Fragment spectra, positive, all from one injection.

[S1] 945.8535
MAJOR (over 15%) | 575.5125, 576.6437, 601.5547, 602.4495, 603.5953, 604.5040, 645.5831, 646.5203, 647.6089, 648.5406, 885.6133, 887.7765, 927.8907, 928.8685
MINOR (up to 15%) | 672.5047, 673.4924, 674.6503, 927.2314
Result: Tentative composition C59H113N2O6+. This ion alone may not settle the call. It comes off at 28.4 min.

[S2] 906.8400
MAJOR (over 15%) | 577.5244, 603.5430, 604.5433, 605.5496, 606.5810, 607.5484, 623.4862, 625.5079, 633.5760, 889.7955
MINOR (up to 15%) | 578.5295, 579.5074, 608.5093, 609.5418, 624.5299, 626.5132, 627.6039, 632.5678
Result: Tentative composition C57H112NO6+. It comes off at 28.5 min.

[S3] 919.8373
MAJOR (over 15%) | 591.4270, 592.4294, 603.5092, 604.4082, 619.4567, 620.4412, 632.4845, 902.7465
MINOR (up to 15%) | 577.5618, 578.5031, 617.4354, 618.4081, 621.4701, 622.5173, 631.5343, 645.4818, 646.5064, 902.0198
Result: Tentative composition C57H111N2O6+. This ion alone may not settle the call. Some main peaks are unassigned, so the spectrum may be mixed. It comes off at 28.4 min.

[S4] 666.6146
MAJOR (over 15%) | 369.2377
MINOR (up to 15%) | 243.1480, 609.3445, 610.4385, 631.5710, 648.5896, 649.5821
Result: Tentative composition C45H80NO2+. This scan alone may not settle the call. Some main peaks are unassigned, so the spectrum may be mixed. It comes off at 28.5 min.

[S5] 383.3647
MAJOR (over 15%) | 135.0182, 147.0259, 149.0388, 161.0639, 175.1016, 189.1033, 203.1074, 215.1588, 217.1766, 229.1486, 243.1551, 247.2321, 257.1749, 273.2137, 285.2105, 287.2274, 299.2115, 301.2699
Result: The ion is C28H47+. This scan alone may not settle the call. Some main peaks are unassigned, so the spectrum may be mixed. It comes off at 28.4 min.

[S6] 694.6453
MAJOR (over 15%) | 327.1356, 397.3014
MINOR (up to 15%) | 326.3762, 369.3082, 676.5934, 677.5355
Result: Tentative composition C47H84NO2+. It comes off at 28.6 min.

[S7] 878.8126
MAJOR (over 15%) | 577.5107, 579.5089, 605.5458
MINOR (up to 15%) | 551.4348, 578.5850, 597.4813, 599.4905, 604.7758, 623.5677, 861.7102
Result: The ion is C55H108NO6+. This scan alone may not settle the call. It comes off at 28.5 min.

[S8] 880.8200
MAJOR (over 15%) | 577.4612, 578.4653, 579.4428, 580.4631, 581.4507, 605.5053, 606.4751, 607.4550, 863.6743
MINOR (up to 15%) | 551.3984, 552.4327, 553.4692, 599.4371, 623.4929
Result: Tentative composition C55H108NO6+. The selected precursor is its M+2 isotope peak. It comes off at 28.4 min.

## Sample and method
Organism or sample type: Homo sapiens
Instrument: LTQ Velos ETD
Study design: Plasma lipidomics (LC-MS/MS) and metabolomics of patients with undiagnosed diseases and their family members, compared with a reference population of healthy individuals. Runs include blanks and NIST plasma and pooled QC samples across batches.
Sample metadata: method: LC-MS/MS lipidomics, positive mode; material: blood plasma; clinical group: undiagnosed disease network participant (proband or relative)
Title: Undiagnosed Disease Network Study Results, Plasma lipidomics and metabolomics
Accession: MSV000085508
